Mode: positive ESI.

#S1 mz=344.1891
strong (>30%): 185.027 [C8H9O3S+] 309.152 [C17H25O3S+ (H2O + NH3 lost)] 327.162 [C17H27O4S+ (NH3 lost)]
medium (5-30%): 97.101 [C7H13+] 107.049 [C7H7O+] 111.117 [C8H15+] 147.080 [C10H11O+] 171.011 [C7H7O3S+] 199.042 [C9H11O3S+] 225.058
What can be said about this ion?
Likely formula C17H26O4S ([M+NH4]+, ion C17H30NO4S+). (p = 0.88). Elutes at 8.6 min.

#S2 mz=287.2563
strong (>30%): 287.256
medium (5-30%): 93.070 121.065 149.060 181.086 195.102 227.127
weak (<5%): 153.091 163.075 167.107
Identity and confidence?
Unknown. Elutes at 9.1 min.

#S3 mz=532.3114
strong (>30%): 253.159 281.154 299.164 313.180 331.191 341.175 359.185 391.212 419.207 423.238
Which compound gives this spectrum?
Tentative composition C26H46NO10+. A better scan would help confirm this. Some main peaks are unassigned, so the spectrum may be mixed. Elutes at 10.6 min.

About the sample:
Source given for the study: environmental samples
Mass spectrometer: Q Exactive
Study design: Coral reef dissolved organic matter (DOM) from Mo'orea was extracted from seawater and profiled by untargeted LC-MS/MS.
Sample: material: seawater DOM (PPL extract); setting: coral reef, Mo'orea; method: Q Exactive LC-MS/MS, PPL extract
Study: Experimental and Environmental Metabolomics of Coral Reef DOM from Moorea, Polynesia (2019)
